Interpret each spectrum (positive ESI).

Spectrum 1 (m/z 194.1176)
194.1175 : 999 (C11H16NO2+ precursor)
135.0440 : 532 (C8H7O2+)
71.9521 : 250
58.0656 : 164 (C3H8N+)
130.9889 : 130
112.9784 : 81
111.9681 : 75
129.9788 : 50
112.9667 : 36
136.0474 : 27
107.0489 : 25 (C7H7O+)
Which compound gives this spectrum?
Likely formula C11H16NO2 ([M]+, ion C11H16NO2+). Confidence 0.81. Eluted at 4.9 min.
Structure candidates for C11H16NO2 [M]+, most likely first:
  (4-carboxyphenyl)methyl-trimethylazanium, C[N+](C)(C)Cc1ccc(C(=O)O)cc1: 48%
  (3-carboxyphenyl)methyl-trimethylazanium, C[N+](C)(C)Cc1cccc(C(=O)O)c1: 3%
  none of these: 49%

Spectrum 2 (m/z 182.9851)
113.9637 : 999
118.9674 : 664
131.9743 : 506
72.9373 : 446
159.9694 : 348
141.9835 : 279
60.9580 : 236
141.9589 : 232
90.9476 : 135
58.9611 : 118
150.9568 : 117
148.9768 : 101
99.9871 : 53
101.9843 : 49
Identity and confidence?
Reads as inorganic or metal-containing ion. Confidence 0.80. Eluted at 5.3 min.

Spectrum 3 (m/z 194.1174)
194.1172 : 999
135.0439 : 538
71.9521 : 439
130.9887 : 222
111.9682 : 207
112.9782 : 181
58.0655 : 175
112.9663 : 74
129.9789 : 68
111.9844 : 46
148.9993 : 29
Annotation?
Likely formula C11H16NO2 ([M]+, ion C11H16NO2+). Eluted at 5.4 min.

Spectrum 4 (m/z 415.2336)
70.0654 : 999 (C4H8N+)
183.1491 : 774 (C10H19N2O+)
211.1440 : 367 (C11H19N2O2+)
188.0703 : 140 (C11H10NO2+)
205.0971 : 128 (C11H13N2O2+)
86.0965 : 111 (C5H12N+)
318.1811 : 88 (C17H24N3O3+)
415.2333 : 70 (C22H31N4O4+ precursor)
159.0917 : 43 (C10H11N2+)
What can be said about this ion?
Tentatively CCC(C)C(NC(=O)C1CCCN1)C(=O)NC(Cc1c[nH]c2ccccc12)C(=O)O or a related isomer (C22H30N4O4, [M+H]+). Confidence 0.53. Eluted at 5.4 min.
Structure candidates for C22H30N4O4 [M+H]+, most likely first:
  CC(C)CC(NC(=O)C1CCCN1)C(=O)NC(Cc1c[nH]c2ccccc12)C(=O)O: 23%
  CCC(C)C(NC(=O)C1CCCN1)C(=O)NC(Cc1c[nH]c2ccccc12)C(=O)O: 10%
  none of these: 67%

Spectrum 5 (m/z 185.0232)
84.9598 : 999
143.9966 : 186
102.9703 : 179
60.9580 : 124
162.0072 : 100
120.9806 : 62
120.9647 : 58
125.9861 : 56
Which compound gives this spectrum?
Probably not a sample metabolite as such: calcium adduct ion, CaC5H9N2O3+. Confidence 0.93. Eluted at 5.4 min.

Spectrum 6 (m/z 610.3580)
610.3572 : 999 (C31H49N5NaO6+ precursor)
398.2050 : 746
511.2893 : 535
70.0654 : 476 (C4H8N+)
285.1204 : 285
352.1988 : 206
86.0966 : 204 (C5H12N+)
72.0811 : 180 (C4H10N+)
89.0599 : 150
465.2847 : 131
120.0807 : 129 (C8H10N+)
133.0859 : 118
512.2929 : 103
267.1105 : 57 (C14H16N2NaO2+)
What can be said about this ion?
Tentatively CCC(C)C(NC(=O)C(NC(=O)C1CCCN1C(=O)C(N)Cc1ccccc1)C(C)CC)C(=O)NC(C(=O)O)C(C)C or a related isomer (C31H49N5O6, [M+Na]+). Confidence 0.52. Eluted at 4.8 min.

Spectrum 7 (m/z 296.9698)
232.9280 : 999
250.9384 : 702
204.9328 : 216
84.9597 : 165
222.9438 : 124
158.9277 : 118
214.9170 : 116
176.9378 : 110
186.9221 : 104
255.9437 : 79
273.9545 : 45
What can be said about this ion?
Reads as inorganic or metal-containing ion. Confidence 0.80. Eluted at 5.5 min.

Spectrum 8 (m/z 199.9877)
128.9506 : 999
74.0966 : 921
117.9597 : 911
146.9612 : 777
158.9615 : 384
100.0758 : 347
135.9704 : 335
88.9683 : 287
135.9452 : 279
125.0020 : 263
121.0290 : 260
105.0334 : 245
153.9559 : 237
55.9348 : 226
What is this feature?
Reads as inorganic or metal-containing ion. Confidence 0.80. Eluted at 5.5 min.

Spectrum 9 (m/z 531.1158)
487.1263 : 999 (C21H28N4NaO2S3+)
531.1175 : 501 (C22H28N4NaO4S3+ precursor)
328.1091 : 295 (C15H19N3NaO2S+)
331.0532 : 229
155.0631 : 173 (C7H11N2S+)
237.0482 : 156
488.1296 : 143
169.0792 : 131 (C8H13N2S+)
230.0247 : 129
367.1067 : 111
441.1407 : 108
143.0639 : 81 (C6H11N2S+)
143.0102 : 81 (C7H4NaO2+)
293.0385 : 76
Which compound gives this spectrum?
Likely formula C22H28N4O4S3 ([M+Na]+, ion C22H28N4NaO4S3+). This ion alone may not settle the call. Confidence 0.72. Eluted at 5.3 min.

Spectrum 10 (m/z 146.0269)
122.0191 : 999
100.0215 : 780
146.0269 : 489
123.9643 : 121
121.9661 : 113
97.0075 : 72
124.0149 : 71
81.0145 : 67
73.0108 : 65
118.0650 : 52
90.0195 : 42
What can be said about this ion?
Likely formula C5H7NO2S ([M+H]+, ion C5H8NO2S+). Eluted at 5.3 min.

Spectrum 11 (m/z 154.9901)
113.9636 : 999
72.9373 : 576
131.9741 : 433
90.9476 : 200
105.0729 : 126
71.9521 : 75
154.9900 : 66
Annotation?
Reads as inorganic or metal-containing ion. Confidence 0.80. Eluted at 5.4 min.

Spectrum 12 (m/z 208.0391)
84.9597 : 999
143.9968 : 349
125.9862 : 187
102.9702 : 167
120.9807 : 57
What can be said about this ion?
Probably not a sample metabolite as such: calcium adduct ion, CaC7H10N3O2+. Confidence 0.80. Eluted at 5.4 min.

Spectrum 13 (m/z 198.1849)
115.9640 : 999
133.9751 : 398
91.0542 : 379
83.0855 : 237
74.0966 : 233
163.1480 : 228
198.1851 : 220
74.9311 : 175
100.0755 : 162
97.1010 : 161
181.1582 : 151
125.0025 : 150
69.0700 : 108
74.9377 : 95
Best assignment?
Composition C12H24NO+; not identified further. Eluted at 5.5 min.

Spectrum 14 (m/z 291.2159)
57.0339 : 999 (C3H5O+)
59.0495 : 263 (C3H7O+)
157.1223 : 133 (C9H17O2+)
245.0382 : 132
99.0801 : 125 (C6H11O+)
204.0114 : 78
115.0754 : 72 (C6H11O2+)
Annotation?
Tentatively C=CCOCC(C)OCC(C)OCC(C)OCC(C)O or a related isomer (C15H30O5, [M+H]+). Confidence 0.51. Eluted at 5.6 min.
Structure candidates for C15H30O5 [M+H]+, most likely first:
  C=CCOCC(C)OCC(C)OCC(C)OCC(C)O: 40%
  2-[2-[2-(2-prop-2-enoxypropoxy)propoxy]propoxy]propan-1-ol, C=CCOC(C)COC(C)COC(C)COC(C)CO: 18%
  none of these: 42%

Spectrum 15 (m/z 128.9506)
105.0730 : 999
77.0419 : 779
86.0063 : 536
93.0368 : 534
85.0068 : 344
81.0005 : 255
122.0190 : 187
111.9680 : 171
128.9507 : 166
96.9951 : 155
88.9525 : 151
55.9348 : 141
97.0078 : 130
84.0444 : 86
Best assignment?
Tentative composition C2H3Cl2O2+. The call may need more than this one scan. Some main peaks are unassigned, so the spectrum may be mixed. Eluted at 5.4 min.

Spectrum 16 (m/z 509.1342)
199.0534 : 999
271.0565 : 380
155.0636 : 215 (C7H11N2S+)
126.0371 : 189 (C6H8NS+)
309.0719 : 160 (C14H17N2O2S2+)
169.0793 : 130 (C8H13N2S+)
245.0410 : 123
205.0970 : 108 (C11H13N2O2+)
227.0670 : 106 (C10H15N2S2+)
275.0843 : 94
121.0283 : 90 (C7H5O2+)
305.0441 : 83
143.0636 : 80 (C6H11N2S+)
160.0248 : 78 (C6H10NS2+)
Which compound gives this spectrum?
Likely formula C22H28N4O4S3 ([M+H]+, ion C22H29N4O4S3+). Confidence 0.78. Eluted at 5.3 min.

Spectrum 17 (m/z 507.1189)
199.0533 : 999
271.0570 : 421
203.0811 : 275 (C11H11N2O2+)
245.0407 : 231
305.0437 : 139
201.0697 : 124
273.0690 : 121
126.0371 : 107 (C6H8NS+)
160.0248 : 72 (C6H10NS2+)
302.0982 : 67
229.0970 : 63
172.0422 : 50 (C7H10NO2S+)
Which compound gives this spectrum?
Likely formula C22H26N4O4S3 ([M+H]+, ion C22H27N4O4S3+). Confidence 0.77. Eluted at 5.6 min.

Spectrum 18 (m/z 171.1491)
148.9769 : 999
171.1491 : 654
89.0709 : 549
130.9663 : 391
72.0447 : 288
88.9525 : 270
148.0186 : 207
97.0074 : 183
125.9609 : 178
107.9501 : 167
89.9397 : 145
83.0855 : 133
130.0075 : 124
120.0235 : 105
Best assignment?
Tentative composition C9H19N2O+. Some main peaks are unassigned, so the spectrum may be mixed. Eluted at 5.2 min.

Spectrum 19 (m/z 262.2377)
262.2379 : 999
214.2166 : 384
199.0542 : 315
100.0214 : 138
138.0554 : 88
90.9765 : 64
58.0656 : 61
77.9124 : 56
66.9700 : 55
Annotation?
Composition C14H32NO3+; not identified further. This scan alone may not settle the call. Eluted at 5.3 min.

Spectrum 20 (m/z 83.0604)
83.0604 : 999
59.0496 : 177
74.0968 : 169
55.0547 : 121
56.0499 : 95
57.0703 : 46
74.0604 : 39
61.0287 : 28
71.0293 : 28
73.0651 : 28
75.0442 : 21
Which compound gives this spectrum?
Tentative composition C4H7N2+. Eluted at 5.4 min.

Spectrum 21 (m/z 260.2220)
260.2217 : 999 (C14H30NO3+ precursor)
116.0705 : 532 (C5H10NO2+)
102.0550 : 202 (C4H8NO2+)
73.0286 : 26 (C3H5O2+)
57.0703 : 23 (C4H9+)
195.9574 : 22
Best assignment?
Likely formula C14H29NO3 ([M+H]+, ion C14H30NO3+). Confidence 0.88. Eluted at 5.3 min.

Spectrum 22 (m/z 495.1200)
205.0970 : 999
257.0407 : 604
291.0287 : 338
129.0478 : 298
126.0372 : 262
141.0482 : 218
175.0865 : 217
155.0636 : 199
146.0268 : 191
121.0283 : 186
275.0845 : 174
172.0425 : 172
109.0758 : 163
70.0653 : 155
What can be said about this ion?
By mass alone: 109.0758 C6H9N2+, 70.0653 C4H8N+. Commonly read as 70.0653 (proline immonium), though other structures fit. Eluted at 5.2 min.

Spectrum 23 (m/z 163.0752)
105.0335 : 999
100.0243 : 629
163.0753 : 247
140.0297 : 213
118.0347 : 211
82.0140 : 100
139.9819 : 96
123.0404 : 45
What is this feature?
Composition C10H11O2+; not identified further. Eluted at 5.5 min.

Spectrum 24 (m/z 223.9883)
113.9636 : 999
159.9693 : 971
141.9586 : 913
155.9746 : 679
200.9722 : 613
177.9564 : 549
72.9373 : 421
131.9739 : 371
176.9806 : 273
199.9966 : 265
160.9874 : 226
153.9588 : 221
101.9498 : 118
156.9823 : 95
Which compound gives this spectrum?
Reads as inorganic or metal-containing ion. Confidence 0.80. Eluted at 5.5 min.

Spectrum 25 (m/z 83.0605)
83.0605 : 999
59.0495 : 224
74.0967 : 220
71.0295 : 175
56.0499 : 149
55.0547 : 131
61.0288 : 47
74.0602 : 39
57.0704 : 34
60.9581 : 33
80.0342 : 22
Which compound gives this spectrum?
Tentative composition C4H7N2+. Eluted at 4.9 min.

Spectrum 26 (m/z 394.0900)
257.0412 : 999 (C10H13N2O2S2+)
97.0760 : 553 (C5H9N2+)
211.0536 : 462
143.0637 : 429 (C6H11N2S+)
126.0371 : 316 (C6H8NS+)
121.0285 : 290 (C7H5O2+)
348.1005 : 266 (C16H18N3O4S+)
394.0878 : 244 (C17H20N3O4S2+ precursor)
217.0970 : 224 (C12H13N2O2+)
112.0213 : 222 (C5H6NS+)
263.0848 : 215 (C13H15N2O2S+)
187.0539 : 177
185.0375 : 168 (C7H9N2O2S+)
176.0704 : 151 (C10H10NO2+)
Which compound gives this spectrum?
Likely formula C17H19N3O4S2 ([M+H]+, ion C17H20N3O4S2+). Confidence 0.77. Eluted at 5.6 min.

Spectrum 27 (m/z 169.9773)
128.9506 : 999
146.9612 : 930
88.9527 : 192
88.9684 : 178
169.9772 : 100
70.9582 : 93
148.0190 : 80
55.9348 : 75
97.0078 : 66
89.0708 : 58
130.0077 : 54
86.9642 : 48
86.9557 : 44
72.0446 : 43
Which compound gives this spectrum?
Reads as inorganic or metal-containing ion. Confidence 0.80. Eluted at 5.5 min.

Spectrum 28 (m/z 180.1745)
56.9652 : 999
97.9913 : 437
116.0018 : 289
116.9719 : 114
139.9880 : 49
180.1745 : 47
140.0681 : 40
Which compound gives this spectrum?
Composition C12H22N+; not identified further. Possibly formed in the source. Some main peaks are unassigned, so the spectrum may be mixed. Eluted at 5.5 min.

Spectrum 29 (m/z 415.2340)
70.0654 : 999 (C4H8N+)
183.1492 : 743 (C10H19N2O+)
211.1440 : 334 (C11H19N2O2+)
188.0705 : 162 (C11H10NO2+)
205.0972 : 151 (C11H13N2O2+)
86.0965 : 114 (C5H12N+)
318.1807 : 76 (C17H24N3O3+)
415.2340 : 59 (C22H31N4O4+ precursor)
What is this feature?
Tentatively CCC(C)C(NC(=O)C1CCCN1)C(=O)NC(Cc1c[nH]c2ccccc12)C(=O)O or a related isomer (C22H30N4O4, [M+H]+). Confidence 0.53. Eluted at 4.9 min.
Structure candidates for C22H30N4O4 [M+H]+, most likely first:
  CC(C)CC(NC(=O)C1CCCN1)C(=O)NC(Cc1c[nH]c2ccccc12)C(=O)O: 23%
  CCC(C)C(NC(=O)C1CCCN1)C(=O)NC(Cc1c[nH]c2ccccc12)C(=O)O: 10%
  none of these: 67%

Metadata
Source given for the study: food fermentation metagenome
Mass spectrometer: Q Exactive
Preparation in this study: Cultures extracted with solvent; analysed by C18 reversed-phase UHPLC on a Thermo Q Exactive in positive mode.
Treatment: monoculture
Method: C18 RP-UHPLC positive, Q Exactive
Dataset: cheese cultures - Jan 2018
Accession: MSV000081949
